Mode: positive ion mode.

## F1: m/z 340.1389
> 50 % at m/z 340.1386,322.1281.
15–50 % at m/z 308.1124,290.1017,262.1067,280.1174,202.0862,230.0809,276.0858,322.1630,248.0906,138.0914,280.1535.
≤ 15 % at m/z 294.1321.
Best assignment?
Likely formula C16H21NO7 ([M+H]+, ion C16H22NO7+). Elutes at 4.0 min.

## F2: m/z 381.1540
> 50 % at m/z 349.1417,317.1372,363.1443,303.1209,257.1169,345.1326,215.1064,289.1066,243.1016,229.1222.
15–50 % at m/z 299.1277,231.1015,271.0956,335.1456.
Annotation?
Likely formula C19H24O8 ([M+H]+, ion C19H25O8+). (p = 0.95). Elutes at 4.0 min.
Peak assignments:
  363.1443 = C19H23O7+ loss of H2O
  299.1277 = C18H19O4+ loss of CH6O4
  257.1169 = C16H17O3+ loss of C3H8O5
  243.1016 = C15H15O3+ loss of C4H10O5
  231.1015 = C14H15O3+ loss of C5H10O5
  229.1222 = C15H17O2+ loss of C4H8O6
  215.1064 = C14H15O2+ loss of C5H10O6

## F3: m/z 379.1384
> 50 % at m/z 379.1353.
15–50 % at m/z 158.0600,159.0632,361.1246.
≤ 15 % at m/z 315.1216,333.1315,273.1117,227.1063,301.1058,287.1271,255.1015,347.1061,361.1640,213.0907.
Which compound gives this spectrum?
Small ions: 158.0600 C10H8NO+. Elutes at 4.1 min.

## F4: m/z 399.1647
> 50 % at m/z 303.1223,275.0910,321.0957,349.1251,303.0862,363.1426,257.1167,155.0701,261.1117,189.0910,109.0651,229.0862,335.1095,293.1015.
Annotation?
Best ion formula, uncertain: C19H27O9+. Elutes at 4.1 min.

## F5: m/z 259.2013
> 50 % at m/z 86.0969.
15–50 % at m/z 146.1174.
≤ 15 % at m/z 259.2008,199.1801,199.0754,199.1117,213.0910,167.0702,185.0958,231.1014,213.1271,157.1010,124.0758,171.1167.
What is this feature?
[M+H]+ of C13H26N2O3; a weak lead is Leu-leu-ome, COC(=O)C(CC(C)C)NC(=O)C(N)CC(C)C or something close to it. Likely class: Carboxylic acids and derivatives. This scan alone may not settle the call. (p = 0.54). Elutes at 4.1 min.
Peak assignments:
  259.2008 = precursor
  199.1801 = C11H23N2O+ loss of C2H4O2
  146.1174 = C7H16NO2+ loss of C6H11NO
  86.0969 = C5H12N+ loss of C8H15NO3

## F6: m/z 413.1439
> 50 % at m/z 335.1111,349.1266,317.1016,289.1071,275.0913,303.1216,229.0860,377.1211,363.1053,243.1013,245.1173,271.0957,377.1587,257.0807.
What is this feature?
Likely formula C19H24O10 ([M+H]+, ion C19H25O10+). (p = 0.88). Elutes at 4.1 min.
Peak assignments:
  289.1071 = C16H17O5+ loss of C3H8O5
  275.0913 = C15H15O5+ loss of C4H10O5
  245.1173 = C15H17O3+ loss of C4H8O7
  243.1013 = C15H15O3+ loss of C4H10O7
  229.0860 = C14H13O3+ loss of C5H12O7

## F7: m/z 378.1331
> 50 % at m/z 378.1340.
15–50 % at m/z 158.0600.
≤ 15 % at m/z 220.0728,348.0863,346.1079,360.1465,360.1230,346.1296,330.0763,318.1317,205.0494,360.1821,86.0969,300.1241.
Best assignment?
Likely formula C22H19NO5 ([M+H]+, ion C22H20NO5+). (p = 0.82). Elutes at 4.1 min.
Peak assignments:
  378.1340 = precursor
  360.1230 = C22H18NO4+ loss of H2O
  346.1079 = C21H16NO4+ loss of CH4O
  330.0763 = C20H12NO4+ loss of C2H8O
  220.0728 = C12H12O4+•
  205.0494 = C11H9O4+ loss of C11H11NO
  158.0600 = C10H8NO+

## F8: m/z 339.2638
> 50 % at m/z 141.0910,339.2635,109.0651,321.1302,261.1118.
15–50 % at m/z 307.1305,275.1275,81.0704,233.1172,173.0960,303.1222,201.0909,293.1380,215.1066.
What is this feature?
Small ions: 141.0910 C8H13O2+, 109.0651 C7H9O+, 81.0704 C6H9+. Elutes at 4.1 min.

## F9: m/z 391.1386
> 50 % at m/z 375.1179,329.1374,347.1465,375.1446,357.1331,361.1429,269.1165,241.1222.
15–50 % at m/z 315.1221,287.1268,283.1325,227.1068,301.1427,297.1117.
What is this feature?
Probably not a sample metabolite as such: calcium adduct ion, CaC14H27N2O8+. (p = 0.58). Elutes at 4.1 min.

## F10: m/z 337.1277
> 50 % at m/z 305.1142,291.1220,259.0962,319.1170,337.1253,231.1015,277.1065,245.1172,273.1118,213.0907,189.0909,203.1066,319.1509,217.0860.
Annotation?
The ion is C17H21O7+. (p = 0.99). Elutes at 4.1 min.
Peak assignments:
  337.1253 = precursor
  259.0962 = C15H15O4+ loss of C2H6O3
  245.1172 = C15H17O3+ loss of C2H4O4
  231.1015 = C14H15O3+ loss of C3H6O4
  217.0860 = C13H13O3+ loss of C4H8O4
  213.0907 = C14H13O2+ loss of C3H8O5
  203.1066 = C13H15O2+ loss of C4H6O5
  189.0909 = C12H13O2+ loss of C5H8O5

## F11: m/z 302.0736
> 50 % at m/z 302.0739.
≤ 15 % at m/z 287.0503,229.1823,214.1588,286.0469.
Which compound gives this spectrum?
Best ion formula, uncertain: C16H13O6+. What was isolated is the M+1 isotope of that ion. Elutes at 4.1 min.

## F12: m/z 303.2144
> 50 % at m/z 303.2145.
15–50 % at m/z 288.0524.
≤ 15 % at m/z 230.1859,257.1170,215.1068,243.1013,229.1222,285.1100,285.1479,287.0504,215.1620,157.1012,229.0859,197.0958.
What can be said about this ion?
Small ions: 157.1012 C12H13+. Elutes at 4.1 min.

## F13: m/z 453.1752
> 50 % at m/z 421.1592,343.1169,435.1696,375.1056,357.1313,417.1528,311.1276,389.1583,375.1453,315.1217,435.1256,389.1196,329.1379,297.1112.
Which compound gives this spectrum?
Best ion formula, uncertain: C22H29O10+. Elutes at 4.2 min.

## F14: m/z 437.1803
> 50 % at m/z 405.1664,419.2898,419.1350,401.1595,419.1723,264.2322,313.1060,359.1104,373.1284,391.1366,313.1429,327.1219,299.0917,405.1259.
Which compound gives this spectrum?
Best ion formula, uncertain: C22H29O9+. Elutes at 4.2 min.

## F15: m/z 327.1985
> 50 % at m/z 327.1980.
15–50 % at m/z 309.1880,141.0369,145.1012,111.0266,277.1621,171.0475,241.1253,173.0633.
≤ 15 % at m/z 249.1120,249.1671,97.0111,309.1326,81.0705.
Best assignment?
The ion is C18H31O3S+. (p = 0.97). Elutes at 4.2 min.
Peak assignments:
  327.1980 = precursor
  277.1621 = C17H25OS+ loss of CH6O2
  249.1671 = C16H25S+ loss of C2H6O3
  241.1253 = C13H21O2S+ loss of C5H10O
  173.0633 = C8H13O2S+ loss of C10H18O
  171.0475 = C8H11O2S+ loss of C10H20O
  145.1012 = C11H13+ loss of C7H18O3S
  141.0369 = C7H9OS+ loss of C11H22O2
  111.0266 = C6H7S+
  97.0111 = C5H5S+
  81.0705 = C6H9+

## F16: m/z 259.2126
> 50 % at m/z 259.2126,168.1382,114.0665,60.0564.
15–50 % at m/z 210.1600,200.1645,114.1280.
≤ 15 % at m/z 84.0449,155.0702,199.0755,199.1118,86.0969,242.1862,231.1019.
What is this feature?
Likely formula C12H26N4O2 ([M+H]+, ion C12H27N4O2+). Likely class: Carboxylic acids and derivatives. (p = 0.77). Elutes at 4.2 min.
Peak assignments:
  259.2126 = precursor
  242.1862 = C12H24N3O2+ loss of NH3
  210.1600 = C11H20N3O+ loss of CH7NO
  200.1645 = C11H22NO2+ loss of CH5N3
  168.1382 = C10H18NO+ loss of C2H9N3O
  114.1280 = C7H16N+ loss of C5H11N3O2
  114.0665 = C4H8N3O+ loss of C8H19NO
  86.0969 = C5H12N+ loss of C7H15N3O2
  84.0449 = C4H6NO+ loss of C8H21N3O

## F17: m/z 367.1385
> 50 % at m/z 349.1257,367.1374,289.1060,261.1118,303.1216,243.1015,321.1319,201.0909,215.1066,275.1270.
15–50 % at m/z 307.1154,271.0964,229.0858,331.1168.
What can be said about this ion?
Likely formula C18H22O8 ([M+H]+, ion C18H23O8+). (p = 0.96). Elutes at 4.2 min.
Peak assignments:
  367.1374 = precursor
  271.0964 = C16H15O4+ loss of C2H8O4
  261.1118 = C15H17O4+ loss of C3H6O4
  243.1015 = C15H15O3+ loss of C3H8O5
  229.0858 = C14H13O3+ loss of C4H10O5
  215.1066 = C14H15O2+ loss of C4H8O6
  201.0909 = C13H13O2+ loss of C5H10O6

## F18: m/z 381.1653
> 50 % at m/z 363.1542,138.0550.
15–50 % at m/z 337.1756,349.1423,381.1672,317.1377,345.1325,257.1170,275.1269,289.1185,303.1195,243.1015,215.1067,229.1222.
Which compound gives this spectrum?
Best ion formula, uncertain: C18H25N2O7+. (p = 0.75). Elutes at 4.3 min.
Peak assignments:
  381.1672 = precursor
  337.1756 = C17H25N2O5+ loss of CO2
  303.1195 = C12H19N2O7+ loss of C6H6
  289.1185 = C15H17N2O4+ loss of C3H8O3
  257.1170 = C16H17O3+ loss of C2H8N2O4
  243.1015 = C15H15O3+ loss of C3H10N2O4
  229.1222 = C15H17O2+ loss of C3H8N2O5
  215.1067 = C14H15O2+ loss of C4H10N2O5
  138.0550 = C7H8NO2+

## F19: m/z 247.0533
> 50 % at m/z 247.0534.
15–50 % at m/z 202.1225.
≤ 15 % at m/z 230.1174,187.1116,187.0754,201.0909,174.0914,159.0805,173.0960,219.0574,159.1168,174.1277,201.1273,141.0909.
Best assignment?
Small ions: 159.0805 C11H11O+. Elutes at 4.3 min.

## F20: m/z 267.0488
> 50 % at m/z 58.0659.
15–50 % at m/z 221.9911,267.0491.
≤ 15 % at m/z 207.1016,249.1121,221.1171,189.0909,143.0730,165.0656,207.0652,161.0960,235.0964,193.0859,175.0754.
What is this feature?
[M+H]+ of C12H15BrN2; a weak lead is 5-Bromo-DMT, CN(C)CCc1c[nH]c2ccc(Br)cc12 or something close to it. Likely class: Indoles and derivatives. (p = 0.51). Elutes at 4.3 min.
Peak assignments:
  267.0491 = precursor
  221.9911 = C10H9BrN+ loss of C2H7N
  58.0659 = C3H8N+
Possible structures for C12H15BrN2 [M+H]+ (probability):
  5-Bromo-DMT, CN(C)CCc1c[nH]c2ccc(Br)cc12: 35%
  2-(6-bromo-1H-indol-3-yl)-N,N-dimethylethanamine, CN(C)CCc1c[nH]c2cc(Br)ccc12: 5%
  something else: 60%

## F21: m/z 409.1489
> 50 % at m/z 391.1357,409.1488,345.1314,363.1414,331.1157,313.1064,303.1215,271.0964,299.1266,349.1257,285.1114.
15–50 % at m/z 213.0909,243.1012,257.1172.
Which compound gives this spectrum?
The ion is C20H25O9+. This scan alone may not settle the call. Elutes at 4.3 min.

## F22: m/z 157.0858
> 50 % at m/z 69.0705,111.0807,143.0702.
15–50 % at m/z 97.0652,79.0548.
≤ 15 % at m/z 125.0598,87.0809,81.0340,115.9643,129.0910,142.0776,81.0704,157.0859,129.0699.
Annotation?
Likely formula C8H12O3 ([M+H]+, ion C8H13O3+). (p = 0.70). Elutes at 4.3 min.
Peak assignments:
  157.0859 = precursor
  143.0702 = C7H11O3+ loss of CH2
  125.0598 = C7H9O2+ loss of CH4O
  111.0807 = C7H11O+ loss of CH2O2
  97.0652 = C6H9O+ loss of C2H4O2
  87.0809 = C5H11O+ loss of C3H2O2
  81.0340 = C5H5O+ loss of C3H8O2
  79.0548 = C6H7+ loss of C2H6O3
  69.0705 = C5H9+ loss of C3H4O3

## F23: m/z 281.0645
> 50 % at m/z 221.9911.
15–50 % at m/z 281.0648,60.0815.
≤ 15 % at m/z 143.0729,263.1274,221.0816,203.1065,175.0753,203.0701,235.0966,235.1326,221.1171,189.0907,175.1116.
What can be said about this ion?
Likely formula C13H18BrN2 ([M]+, ion C13H18BrN2+). (p = 0.82). Elutes at 4.4 min.
Peak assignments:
  281.0648 = precursor
  221.9911 = C10H9BrN+ loss of C3H9N
  60.0815 = C3H10N+
Possible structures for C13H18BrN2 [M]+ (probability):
  2-(5-bromo-1H-indol-3-yl)ethyl-trimethylazanium, C[N+](C)(C)CCc1c[nH]c2ccc(Br)cc12: 16%
  C[N+](C)(C)CCc1c[nH]c2cc(Br)ccc12 (in silico): 5%
  something else: 79%

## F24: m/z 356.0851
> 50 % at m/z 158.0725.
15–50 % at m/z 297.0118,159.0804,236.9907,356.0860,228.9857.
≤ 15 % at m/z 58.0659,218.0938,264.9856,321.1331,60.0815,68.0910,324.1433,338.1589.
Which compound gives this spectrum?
Candidate ion formulas, none certain: C15H15N3NaO6+ (51% of fragment height). Neutral losses: C3H9N to 297.0118. Elutes at 4.4 min.

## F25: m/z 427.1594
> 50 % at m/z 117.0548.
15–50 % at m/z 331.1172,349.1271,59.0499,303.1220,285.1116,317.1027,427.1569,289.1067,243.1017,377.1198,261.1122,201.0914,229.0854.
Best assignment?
Likely formula C20H26O10 ([M+H]+, ion C20H27O10+). This scan alone may not settle the call. (p = 0.91). Elutes at 4.4 min.
Peak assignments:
  427.1569 = precursor
  317.1027 = C17H17O6+ loss of C3H10O4
  261.1122 = C15H17O4+ loss of C5H10O6
  243.1017 = C15H15O3+ loss of C5H12O7
  201.0914 = C13H13O2+
  117.0548 = C5H9O3+
  59.0499 = C3H7O+

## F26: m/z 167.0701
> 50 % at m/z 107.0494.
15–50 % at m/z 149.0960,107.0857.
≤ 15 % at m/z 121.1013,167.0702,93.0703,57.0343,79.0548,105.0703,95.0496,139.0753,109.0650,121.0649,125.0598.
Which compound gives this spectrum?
[M+H]+ of C9H10O3; a weak lead is methyl 4-hydroxyphenylacetate, COC(=O)Cc1ccc(O)cc1 or something close to it. (p = 0.58). Elutes at 4.4 min.
Peak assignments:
  167.0702 = precursor
  107.0494 = C7H7O+ loss of C2H4O2
  105.0703 = C8H9+ loss of CH2O3
  93.0703 = C7H9+ loss of C2H2O3
  79.0548 = C6H7+ loss of C3H4O3
  57.0343 = C3H5O+ loss of C6H6O2
Possible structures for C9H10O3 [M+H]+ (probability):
  methyl 4-hydroxyphenylacetate, COC(=O)Cc1ccc(O)cc1: 34%
  3-(4-hydroxyphenyl)propionic acid, O=C(O)CCc1ccc(O)cc1: 5%
  something else: 61%

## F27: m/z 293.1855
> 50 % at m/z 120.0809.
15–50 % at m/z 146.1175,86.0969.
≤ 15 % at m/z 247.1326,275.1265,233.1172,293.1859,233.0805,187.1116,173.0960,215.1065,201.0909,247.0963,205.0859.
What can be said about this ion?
[M+H]+ of C16H24N2O3; a weak lead is COC(=O)C(CC(C)C)NC(=O)C(N)Cc1ccccc1 or something close to it. (p = 0.51). Elutes at 4.5 min.
Peak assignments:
  293.1859 = precursor
  247.1326 = C15H19O3+ loss of CH6N2
  233.1172 = C14H17O3+ loss of C2H8N2
  215.1065 = C14H15O2+ loss of C2H10N2O
  205.0859 = C12H13O3+ loss of C4H12N2
  201.0909 = C13H13O2+ loss of C3H12N2O
  187.1116 = C13H15O+ loss of C3H10N2O2
  173.0960 = C12H13O+ loss of C4H12N2O2
  146.1175 = C7H16NO2+ loss of C9H9NO
  120.0809 = C8H10N+ loss of C8H15NO3
  86.0969 = C5H12N+
Possible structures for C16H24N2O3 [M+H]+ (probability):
  COC(=O)C(CC(C)C)NC(=O)C(N)Cc1ccccc1: 36%
  something else: 64%

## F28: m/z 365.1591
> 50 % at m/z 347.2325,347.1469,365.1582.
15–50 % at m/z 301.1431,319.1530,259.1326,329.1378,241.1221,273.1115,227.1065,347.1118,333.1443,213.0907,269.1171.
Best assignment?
Likely formula C19H24O7 ([M+H]+, ion C19H25O7+). (p = 0.88). Elutes at 4.5 min.
Peak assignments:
  365.1582 = precursor
  269.1171 = C17H17O3+ loss of C2H8O4
  259.1326 = C16H19O3+ loss of C3H6O4
  241.1221 = C16H17O2+ loss of C3H8O5
  227.1065 = C15H15O2+ loss of C4H10O5
  213.0907 = C14H13O2+ loss of C5H12O5

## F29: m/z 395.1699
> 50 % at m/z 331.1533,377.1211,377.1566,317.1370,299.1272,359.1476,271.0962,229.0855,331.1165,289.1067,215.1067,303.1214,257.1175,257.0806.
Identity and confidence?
The ion is C20H27O8+. This scan alone may not settle the call. Elutes at 4.5 min.

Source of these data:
Source given for the study: environmental samples
Acquired on: QExactive+
Preparation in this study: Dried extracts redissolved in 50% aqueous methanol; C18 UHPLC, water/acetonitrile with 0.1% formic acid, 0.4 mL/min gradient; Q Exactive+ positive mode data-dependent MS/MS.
Material: seawater DOM extract (SPE PPL) mixed with algal extract
Treatment: DOM plus low algal extract (5 ug)
Title: DOM LCMS Interlab Ring Trial - Lab 9
